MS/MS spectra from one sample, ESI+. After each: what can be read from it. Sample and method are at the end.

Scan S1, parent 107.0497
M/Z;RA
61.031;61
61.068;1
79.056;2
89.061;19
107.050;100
Best ion formula, uncertain: C7H7O+. May be an in-source fragment. Retention 29.4 min.

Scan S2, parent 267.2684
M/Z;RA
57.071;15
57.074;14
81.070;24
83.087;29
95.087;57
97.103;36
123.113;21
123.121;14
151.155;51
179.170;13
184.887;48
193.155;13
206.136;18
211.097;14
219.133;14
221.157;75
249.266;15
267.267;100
Low-mass fragments fit 97.103 C7H13+, 81.070 C6H9+. Retention 25.4 min.

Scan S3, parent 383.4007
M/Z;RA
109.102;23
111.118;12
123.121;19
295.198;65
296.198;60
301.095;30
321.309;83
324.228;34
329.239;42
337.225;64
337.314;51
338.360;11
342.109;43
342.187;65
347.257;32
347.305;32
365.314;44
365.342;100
Best ion formula, uncertain: C24H51N2O+. A better scan would help confirm this. Some main peaks are unassigned, so the spectrum may be mixed. Retention 25.7 min.

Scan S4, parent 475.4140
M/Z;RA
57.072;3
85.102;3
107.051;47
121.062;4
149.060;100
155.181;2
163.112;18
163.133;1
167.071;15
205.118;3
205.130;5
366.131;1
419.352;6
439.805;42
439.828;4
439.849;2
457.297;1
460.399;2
[M+H]+ of C31H54O3; a weak lead is octadecyl 3-(3-tert-butyl-4-hydroxyphenyl)propanoate, CCCCCCCCCCCCCCCCCCOC(=O)CCc1ccc(O)c(C(C)(C)C)c1 or something close to it. Class: Fatty Acyls. Confidence 0.52. Retention 28.3 min.
Chance of each structure for C31H54O3 [M+H]+: octadecyl 3-(3-tert-butyl-4-hydroxyphenyl)propanoate, CCCCCCCCCCCCCCCCCCOC(=O)CCc1ccc(O)c(C(C)(C)C)c1 42% | tetradecyl 3-(3,5-ditert-butyl-4-hydroxyphenyl)propanoate, CCCCCCCCCCCCCCOC(=O)CCc1cc(C(C)(C)C)c(O)c(C(C)(C)C)c1 4% | none of these 54%
Peaks: 419.352 C27H47O3+ | 167.071 C9H11O3+ | 163.112 C11H15O+ | 149.060 C9H9O2+ | 107.051 C7H7O+

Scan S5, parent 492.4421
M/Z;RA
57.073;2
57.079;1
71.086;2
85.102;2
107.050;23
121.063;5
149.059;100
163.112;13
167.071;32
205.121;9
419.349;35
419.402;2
The ion is C31H58NO3+. Another ion of the same compound would help confirm this. Retention 28.4 min.

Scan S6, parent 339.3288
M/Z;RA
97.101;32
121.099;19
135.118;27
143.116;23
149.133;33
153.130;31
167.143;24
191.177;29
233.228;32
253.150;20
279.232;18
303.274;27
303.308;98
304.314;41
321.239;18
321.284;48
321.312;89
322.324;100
Best ion formula, uncertain: C22H43O2+. Retention 26.5 min.

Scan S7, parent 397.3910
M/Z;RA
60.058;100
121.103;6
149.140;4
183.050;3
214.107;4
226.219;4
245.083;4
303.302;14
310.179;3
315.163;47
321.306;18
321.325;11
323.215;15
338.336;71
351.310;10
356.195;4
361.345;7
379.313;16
Best ion formula, uncertain: C23H49N4O+. Retention 25.7 min.

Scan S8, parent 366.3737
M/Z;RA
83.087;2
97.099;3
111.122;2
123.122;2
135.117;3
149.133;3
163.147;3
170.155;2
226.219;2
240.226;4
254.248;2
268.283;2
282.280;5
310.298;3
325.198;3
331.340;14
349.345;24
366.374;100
A weak lead: FA 24:1 amide, C24H47NO, [M+H]+. Confidence 0.58. Retention 26.7 min.
Peaks: 366.374 precursor | 349.345 C24H45O+ | 282.280 C18H36NO+ | 254.248 C16H32NO+ | 226.219 C14H28NO+ | 170.155 C10H20NO+ | 163.147 C12H19+ | 149.133 C11H17+ | 135.117 C10H15+

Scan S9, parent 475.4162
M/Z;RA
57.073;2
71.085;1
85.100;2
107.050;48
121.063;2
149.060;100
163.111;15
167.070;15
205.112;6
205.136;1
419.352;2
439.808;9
[M+H]+ of C31H54O3; a weak lead is octadecyl 3-(3-tert-butyl-4-hydroxyphenyl)propanoate, CCCCCCCCCCCCCCCCCCOC(=O)CCc1ccc(O)c(C(C)(C)C)c1 or something close to it. Class: Fatty Acyls. Confidence 0.52. Retention 29.4 min.
Chance of each structure for C31H54O3 [M+H]+: octadecyl 3-(3-tert-butyl-4-hydroxyphenyl)propanoate, CCCCCCCCCCCCCCCCCCOC(=O)CCc1ccc(O)c(C(C)(C)C)c1 41% | tetradecyl 3-(3,5-ditert-butyl-4-hydroxyphenyl)propanoate, CCCCCCCCCCCCCCOC(=O)CCc1cc(C(C)(C)C)c(O)c(C(C)(C)C)c1 4% | none of these 55%
Peaks: 167.070 C9H11O3+ | 163.111 C11H15O+ | 149.060 C9H9O2+ | 107.050 C7H7O+

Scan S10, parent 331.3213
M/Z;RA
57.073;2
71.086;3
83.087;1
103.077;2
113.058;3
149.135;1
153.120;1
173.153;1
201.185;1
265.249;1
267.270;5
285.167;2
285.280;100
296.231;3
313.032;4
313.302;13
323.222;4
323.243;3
Best ion formula, uncertain: C20H43O3+. Another ion of the same compound would help confirm this. Confidence 0.75. Retention 25.4 min.
Peaks: 285.280 C18H37O2+ | 267.270 C18H35O+

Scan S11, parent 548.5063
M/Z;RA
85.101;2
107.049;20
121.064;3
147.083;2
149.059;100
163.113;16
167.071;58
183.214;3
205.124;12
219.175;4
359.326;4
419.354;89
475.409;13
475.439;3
Likely Irganox 1076, CCCCCCCCCCCCCCCCCCOC(=O)CCc1cc(C(C)(C)C)c(O)c(C(C)(C)C)c1 or a close isomer (C35H62O3, [M+NH4]+). Class: Fatty Acyls. Confidence 0.73. Retention 29.3 min.
Chance of each structure for C35H62O3 [M+NH4]+: Irganox 1076, CCCCCCCCCCCCCCCCCCOC(=O)CCc1cc(C(C)(C)C)c(O)c(C(C)(C)C)c1 73% | octadecyl 3-(2,3-ditert-butyl-4-hydroxyphenyl)propanoate, CCCCCCCCCCCCCCCCCCOC(=O)CCc1ccc(O)c(C(C)(C)C)c1C(C)(C)C 5% | none of these 22%
Peaks: 419.354 C27H47O3+ | 219.175 C15H23O+ | 205.124 C13H17O2+ | 167.071 C9H11O3+ | 149.059 C9H9O2+ | 107.049 C7H7O+

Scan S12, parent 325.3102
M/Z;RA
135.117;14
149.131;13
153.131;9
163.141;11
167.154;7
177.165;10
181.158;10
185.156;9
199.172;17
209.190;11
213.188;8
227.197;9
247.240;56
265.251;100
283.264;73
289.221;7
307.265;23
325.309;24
The ion is C21H41O2+. A better scan would help confirm this. Retention 27.3 min.

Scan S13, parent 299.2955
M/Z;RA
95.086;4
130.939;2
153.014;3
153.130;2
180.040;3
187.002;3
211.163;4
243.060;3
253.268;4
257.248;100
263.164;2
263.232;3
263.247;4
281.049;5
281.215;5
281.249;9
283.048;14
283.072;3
[M+H]+ of C19H38O2; a weak lead is Isopropyl palmitate, CCCCCCCCCCCCCCCC(=O)OC(C)C or something close to it. Class: Fatty Acyls. Confidence 0.52. Retention 27.0 min.
Chance of each structure for C19H38O2 [M+H]+: Isopropyl palmitate, CCCCCCCCCCCCCCCC(=O)OC(C)C 52% | Propyl palmitate, CCCCCCCCCCCCCCCC(=O)OCCC 12% | FA 19:0, CCCCCCCCCCCCCCCCCCC(=O)O 5% | none of these 31%
Peaks: 257.248 C16H33O2+

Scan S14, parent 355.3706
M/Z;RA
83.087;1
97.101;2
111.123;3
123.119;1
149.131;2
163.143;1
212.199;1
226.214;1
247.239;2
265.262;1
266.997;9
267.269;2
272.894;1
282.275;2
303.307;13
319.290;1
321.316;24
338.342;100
Best ion formula, uncertain: C22H47N2O+. Another ion of the same compound would help confirm this. Confidence 0.59. Retention 25.7 min.
Peaks: 338.342 C22H44NO+

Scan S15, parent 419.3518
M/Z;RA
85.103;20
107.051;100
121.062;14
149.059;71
The ion is C27H47O3+. A better scan would help confirm this. Some main peaks are unassigned, so the spectrum may be mixed. Retention 28.4 min.

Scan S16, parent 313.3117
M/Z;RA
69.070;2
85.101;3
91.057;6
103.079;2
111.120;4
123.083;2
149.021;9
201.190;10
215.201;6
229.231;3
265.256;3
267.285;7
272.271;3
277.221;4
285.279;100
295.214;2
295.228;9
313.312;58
Best ion formula, uncertain: C20H41O2+. A better scan would help confirm this. Confidence 0.76. Retention 25.4 min.
Chance of each structure for C20H40O2 [M+H]+: ethyl stearate, CCCCCCCCCCCCCCCCCC(=O)OCC 14% | none of these 86%
Peaks: 313.312 precursor | 285.279 C18H37O2+ | 215.201 C13H27O2+

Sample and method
Organism or sample type: Aspergillus sydowii
MS platform: TripleTOF 5600
Study design: Aspergillus sydowii was grown at optimal (1 M) and saturated (5.13 M) NaCl to study the metabolome under hypersaline stress. Culture supernatants were compared with their matching salt media controls without the fungus.
Preparation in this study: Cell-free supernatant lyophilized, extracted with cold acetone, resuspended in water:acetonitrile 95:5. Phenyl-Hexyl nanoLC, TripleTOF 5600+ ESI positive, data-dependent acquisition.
This injection: method: TripleTOF 5600+ positive, Phenyl-Hexyl nanoLC; material: culture supernatant; strain: EXF-12860; treatment: 5.13 M NaCl; time: 4 days
Dataset: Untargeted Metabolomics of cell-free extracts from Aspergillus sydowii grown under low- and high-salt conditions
Tags: untargeted metabolomics, exometabolome, aspergillus
Repository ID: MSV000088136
